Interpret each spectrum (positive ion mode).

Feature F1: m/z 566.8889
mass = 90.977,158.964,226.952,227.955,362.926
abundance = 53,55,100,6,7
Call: Reads as inorganic or metal-containing ion. (p = 0.80). Observed at 4.5 min.

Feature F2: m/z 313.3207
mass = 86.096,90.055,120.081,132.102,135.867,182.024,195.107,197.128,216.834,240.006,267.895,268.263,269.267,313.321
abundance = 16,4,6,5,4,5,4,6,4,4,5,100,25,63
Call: The ion is C19H41N2O+. This scan alone may not settle the call. (p = 0.96). Observed at 3.9 min.
Possible structures for C19H40N2O [M+H]+ (probability): N-[2-(dimethylamino)ethyl]pentadecanamide, CCCCCCCCCCCCCCC(=O)NCCN(C)C 0.19; N-[3-(dimethylamino)propyl]tetradecanamide, CCCCCCCCCCCCCC(=O)NCCCN(C)C 0.08; N-[2-(dimethylamino)ethyl]-N-methyltetradecanamide, CCCCCCCCCCCCCC(=O)N(C)CCN(C)C 0.08; N-[3-(dimethylamino)propyl]-2-hexyloctanamide, CCCCCCC(CCCCCC)C(=O)NCCCN(C)C 0.03; not listed 0.62
Peaks: 86.096 = C5H12N+; 268.263 = C17H34NO+ loss of C2H7N; 313.321 = C19H41N2O+ (precursor)

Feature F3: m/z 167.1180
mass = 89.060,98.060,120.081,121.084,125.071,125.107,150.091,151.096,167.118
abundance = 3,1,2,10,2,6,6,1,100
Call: The ion is C9H15N2O+. (p = 0.96). Observed at 4.1 min.
Possible structures for C9H14N2O [M+H]+ (probability): 4-(3-aminopropylamino)phenol, NCCCNc1ccc(O)cc1 0.11; 3-Isobutyl-2-methoxypyrazine, COc1nccnc1CC(C)C 0.06; not listed 0.83
Peaks: 98.060 = C5H8NO+ loss of C4H7N; 120.081 = C8H10N+ loss of CH5NO; 125.071 = C6H9N2O+ loss of C3H6; 125.107 = C7H13N2+ loss of C2H2O; 150.091 = C9H12NO+ loss of NH3; 167.118 = C9H15N2O+ (precursor)

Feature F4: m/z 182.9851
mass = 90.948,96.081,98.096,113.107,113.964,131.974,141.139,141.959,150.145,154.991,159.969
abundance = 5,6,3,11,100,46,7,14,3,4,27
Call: Reads as inorganic or metal-containing ion. (p = 0.80). Observed at 4.4 min.

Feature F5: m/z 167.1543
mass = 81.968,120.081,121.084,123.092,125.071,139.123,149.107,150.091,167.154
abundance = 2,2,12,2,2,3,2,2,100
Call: Ion formula probably C10H19N2+. Observed at 4.1 min.

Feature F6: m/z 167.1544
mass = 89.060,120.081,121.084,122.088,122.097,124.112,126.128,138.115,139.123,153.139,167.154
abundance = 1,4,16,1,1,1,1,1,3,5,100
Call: Ion formula probably C10H19N2+. Observed at 4.5 min.

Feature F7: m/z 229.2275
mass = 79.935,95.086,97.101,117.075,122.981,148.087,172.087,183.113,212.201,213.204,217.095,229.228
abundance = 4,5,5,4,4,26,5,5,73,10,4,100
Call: C13H29N2O+; most likely C13H28N2O as [M+H]+. No structure assigned. (p = 0.89). Observed at 4.0 min.
Possible structures for C13H28N2O [M+H]+ (probability): N-(3-aminopropyl)decanamide, CCCCCCCCCC(=O)NCCCN 0.12; N-(2-aminoethyl)undecanamide, CCCCCCCCCCC(=O)NCCN 0.06; CCCCCCCNC(=O)CCCCCN (in silico) 0.03; not listed 0.79
Peaks: 95.086 = C7H11+; 97.101 = C7H13+; 212.201 = C13H26NO+ loss of NH3; 229.228 = C13H29N2O+ (precursor)

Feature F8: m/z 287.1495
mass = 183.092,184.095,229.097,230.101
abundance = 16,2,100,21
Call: Tentative formulas, best first: C15H19N4O2+ 0.34. Observed at 4.2 min.

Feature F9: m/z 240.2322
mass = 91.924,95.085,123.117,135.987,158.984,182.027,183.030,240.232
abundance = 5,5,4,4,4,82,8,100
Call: The ion is C15H30NO+. This scan alone may not settle the call. Observed at 4.3 min.

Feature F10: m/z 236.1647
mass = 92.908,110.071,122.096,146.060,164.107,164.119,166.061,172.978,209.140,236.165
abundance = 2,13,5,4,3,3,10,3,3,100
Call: Ion formula probably C14H22NO2+. Observed at 4.2 min.

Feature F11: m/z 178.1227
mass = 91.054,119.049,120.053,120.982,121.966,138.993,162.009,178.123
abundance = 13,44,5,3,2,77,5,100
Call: The ion is C11H16NO+. Observed at 4.2 min.

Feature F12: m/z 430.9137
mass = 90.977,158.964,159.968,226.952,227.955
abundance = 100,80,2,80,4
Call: Reads as salt cluster ion (C6H6O12Na7+). (p = 0.84). Observed at 4.5 min.

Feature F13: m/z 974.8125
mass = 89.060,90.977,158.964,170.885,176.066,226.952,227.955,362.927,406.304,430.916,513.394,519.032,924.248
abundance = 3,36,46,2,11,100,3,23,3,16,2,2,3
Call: Reads as salt cluster ion (C14H10O24F6Na13+). (p = 0.88). Observed at 4.5 min.

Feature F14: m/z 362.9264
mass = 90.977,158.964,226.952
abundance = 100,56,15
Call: Reads as salt cluster ion (C5H5O10Na6+). (p = 0.94). Observed at 4.5 min.

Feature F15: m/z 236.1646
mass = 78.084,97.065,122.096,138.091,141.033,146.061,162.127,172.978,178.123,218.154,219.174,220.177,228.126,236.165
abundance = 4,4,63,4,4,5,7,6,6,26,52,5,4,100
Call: C14H22NO2+; most likely C14H21NO2 as [M+H]+. No structure assigned. (p = 0.72). Observed at 3.8 min.
Peaks: 97.065 = C6H9O+; 122.096 = C8H12N+; 138.091 = C8H12NO+ loss of C6H10O; 162.127 = C11H16N+ loss of C3H6O2; 178.123 = C11H16NO+ loss of C3H6O; 218.154 = C14H20NO+ loss of H2O; 236.165 = C14H22NO2+ (precursor)

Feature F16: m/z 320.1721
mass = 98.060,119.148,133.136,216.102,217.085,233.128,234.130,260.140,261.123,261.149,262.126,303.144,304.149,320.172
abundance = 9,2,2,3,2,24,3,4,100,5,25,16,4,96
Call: [M+H]+ of C15H21N5O3; a weak lead is N=C(N)NCCCC1NC(=O)C(Cc2ccc(O)cc2)NC1=O or something close to it. (p = 0.67). Observed at 4.4 min.
Possible structures for C15H21N5O3 [M+H]+ (probability): N=C(N)NCCCC1NC(=O)C(Cc2ccc(O)cc2)NC1=O 0.67; not listed 0.33
Peaks: 98.060 = C5H8NO+; 233.128 = C13H17N2O2+ loss of C2H5N3O; 260.140 = C14H18N3O2+ loss of CH4N2O; 261.123 = C14H17N2O3+ loss of CH5N3; 320.172 = C15H22N5O3+ (precursor)

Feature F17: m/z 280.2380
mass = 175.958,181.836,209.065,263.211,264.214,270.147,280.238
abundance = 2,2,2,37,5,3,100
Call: C16H30N3O+; most likely C16H29N3O as [M+H]+. No structure assigned. This scan alone may not settle the call. (p = 0.77). Observed at 3.9 min.
Peaks: 263.211 = C16H27N2O+ loss of NH3; 280.238 = C16H30N3O+ (precursor)

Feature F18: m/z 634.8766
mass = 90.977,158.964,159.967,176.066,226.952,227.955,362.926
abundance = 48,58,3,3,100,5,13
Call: Reads as inorganic or metal-containing ion. (p = 0.80). Observed at 4.5 min.

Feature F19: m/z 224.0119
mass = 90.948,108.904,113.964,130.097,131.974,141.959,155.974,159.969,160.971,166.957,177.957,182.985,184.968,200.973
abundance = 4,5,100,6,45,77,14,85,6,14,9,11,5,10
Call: Reads as inorganic or metal-containing ion. (p = 0.80). Observed at 4.1 min.

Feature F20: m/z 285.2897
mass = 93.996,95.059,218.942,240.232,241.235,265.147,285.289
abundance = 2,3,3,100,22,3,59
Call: C17H37N2O+; most likely C17H36N2O as [M+H]+. No structure assigned. (p = 0.78). Observed at 3.8 min.
Possible structures for C17H36N2O [M+H]+ (probability): N-[2-(dimethylamino)ethyl]tridecanamide, CCCCCCCCCCCCC(=O)NCCN(C)C 0.22; N-[3-(Dimethylamino)propyl]dodecanamide, CCCCCCCCCCCC(=O)NCCCN(C)C 0.15; N-[3-(ethylamino)propyl]dodecanamide, CCCCCCCCCCCC(=O)NCCCNCC 0.04; not listed 0.59
Peaks: 240.232 = C15H30NO+ loss of C2H7N; 285.289 = C17H37N2O+ (precursor)

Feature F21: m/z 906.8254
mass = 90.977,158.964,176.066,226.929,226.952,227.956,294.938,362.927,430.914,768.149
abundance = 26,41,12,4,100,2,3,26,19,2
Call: Reads as salt cluster ion (C13H13O26Na14+). This scan alone may not settle the call. (p = 0.88). Observed at 4.5 min.

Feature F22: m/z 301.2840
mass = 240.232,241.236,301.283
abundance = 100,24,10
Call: Ion formula probably C17H37N2O2+. This scan alone may not settle the call. (p = 0.79). Observed at 4.2 min.
Possible structures for C17H36N2O2 [M+H]+ (probability): lauramidopropyl dimethylamine oxide, CCCCCCCCCCCC(=O)NCCC[N+](C)(C)[O-] 0.30; N-[2-(2-hydroxyethylamino)ethyl]tridecanamide, CCCCCCCCCCCCC(=O)NCCNCCO 0.06; N-[3-(2-hydroxyethylamino)propyl]dodecanamide, CCCCCCCCCCCC(=O)NCCCNCCO 0.04; not listed 0.60
Peaks: 240.232 = C15H30NO+ loss of C2H7NO; 301.283 = C17H37N2O2+ (precursor)

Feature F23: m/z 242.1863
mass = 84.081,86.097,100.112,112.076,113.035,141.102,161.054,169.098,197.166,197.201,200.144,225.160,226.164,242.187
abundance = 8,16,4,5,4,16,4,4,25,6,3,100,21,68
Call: C12H24N3O2+; most likely C12H23N3O2 as [M+H]+. No structure assigned. (p = 0.73). Observed at 4.4 min.
Possible structures for C12H23N3O2 [M+H]+ (probability): 3-(4-aminobutyl)-6-(2-methylpropyl)piperazine-2,5-dione, CC(C)CC1NC(=O)C(CCCCN)NC1=O 0.40; 3-(4-aminobutyl)-6-[(2S)-butan-2-yl]piperazine-2,5-dione, CCC(C)C1NC(=O)C(CCCCN)NC1=O (in silico) 0.10; not listed 0.50
Peaks: 84.081 = C5H10N+; 86.097 = C5H12N+; 112.076 = C6H10NO+; 141.102 = C7H13N2O+; 169.098 = C8H13N2O2+ loss of C4H11N; 197.166 = C11H21N2O+ loss of CH3NO; 225.160 = C12H21N2O2+ loss of NH3; 242.187 = C12H24N3O2+ (precursor)

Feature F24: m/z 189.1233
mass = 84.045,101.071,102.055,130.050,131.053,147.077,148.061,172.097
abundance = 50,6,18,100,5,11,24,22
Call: C8H17N2O3+; most likely C8H16N2O3 as [M+H]+. No structure assigned. Class: Carboxylic acids and derivatives. (p = 0.72). Observed at 4.0 min.
Possible structures for C8H16N2O3 [M+H]+ (probability): propan-2-yl (2S)-2,5-diamino-5-oxopentanoate, CC(C)OC(=O)C(N)CCC(N)=O 0.17; not listed 0.83
Peaks: 84.045 = C4H6NO+; 101.071 = C4H9N2O+ loss of C4H8O2; 102.055 = C4H8NO2+ loss of C4H9NO; 130.050 = C5H8NO3+ loss of C3H9N; 147.077 = C5H11N2O3+ loss of C3H6; 172.097 = C8H14NO3+ loss of NH3

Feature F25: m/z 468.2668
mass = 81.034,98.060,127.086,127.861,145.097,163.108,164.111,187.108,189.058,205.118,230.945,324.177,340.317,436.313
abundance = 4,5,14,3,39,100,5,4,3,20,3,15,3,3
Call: [M+H]+ of C18H37N5O9, probably Tobramycin, NCC1OC(OC2C(N)CC(N)C(OC3OC(CO)C(O)C(N)C3O)C2O)C(N)CC1O. (p = 0.88). Observed at 4.3 min.
Possible structures for C18H37N5O9 [M+H]+ (probability): Tobramycin, NCC1OC(OC2C(N)CC(N)C(OC3OC(CO)C(O)C(N)C3O)C2O)C(N)CC1O 0.88; not listed 0.12
Peaks: 81.034 = C5H5O+; 98.060 = C5H8NO+; 127.086 = C6H11N2O+; 145.097 = C6H13N2O2+ (piece *C1OC(CN)C(O)CC1N); 163.108 = C6H15N2O3+ (piece *OC1OC(CN)C(O)CC1N); 187.108 = C8H15N2O3+; 205.118 = C8H17N2O4+; 324.177 = C12H26N3O7+ (piece *OC1C(N)CC(N)C(OC2OC(CO)C(O)C(N)C2O)C1O)

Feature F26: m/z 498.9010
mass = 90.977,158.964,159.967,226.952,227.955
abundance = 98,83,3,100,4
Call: Reads as salt cluster ion (C7H3O10F6Na6+). (p = 0.96). Observed at 4.5 min.

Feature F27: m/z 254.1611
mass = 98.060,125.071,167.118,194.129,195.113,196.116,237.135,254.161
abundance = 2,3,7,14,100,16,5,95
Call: [M+H]+ of C11H19N5O2; a weak lead is Verpacamide A, NC(N)=NCCCC1NC(=O)C2CCCN2C1=O or something close to it. (p = 0.60). Observed at 4.4 min.
Possible structures for C11H19N5O2 [M+H]+ (probability): Verpacamide A, NC(N)=NCCCC1NC(=O)C2CCCN2C1=O 0.60; not listed 0.40
Peaks: 167.118 = C9H15N2O+ loss of C2H5N3O; 194.129 = C10H16N3O+ loss of CH4N2O; 195.113 = C10H15N2O2+ loss of CH5N3; 237.135 = C11H17N4O2+ loss of NH3; 254.161 = C11H20N5O2+ (precursor)

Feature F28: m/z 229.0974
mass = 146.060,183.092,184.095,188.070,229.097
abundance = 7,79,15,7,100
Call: Ion formula probably C13H13N2O2+. (p = 0.76). Observed at 4.2 min.
Possible structures for C13H12N2O2 [M+H]+ (probability): CC1=NC(C(=O)O)Cc2c1[nH]c1ccccc21 0.32; not listed 0.68
Peaks: 146.060 = C9H8NO+ loss of C4H5NO; 183.092 = C12H11N2+ loss of CH2O2; 188.070 = C11H10NO2+ loss of C2H3N; 229.097 = C13H13N2O2+ (precursor)

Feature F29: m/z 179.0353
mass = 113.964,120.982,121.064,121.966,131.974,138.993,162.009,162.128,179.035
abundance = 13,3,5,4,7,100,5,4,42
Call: Reads as iron adduct ion (FeC3H13N3O2+). (p = 0.83). Observed at 4.1 min.

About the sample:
Organism: Homo sapiens
Instrument: Q Exactive
Material: sputum
Aspergillus reads: absent
Clinical group: cystic fibrosis
Extract: methanol, then water/methanol 4:1
Treatment: tobramycin
Method: HILIC positive DDA Q Exactive
Title: HILIC LC-MS/MS of sputum from CF patients treated with tobramycin
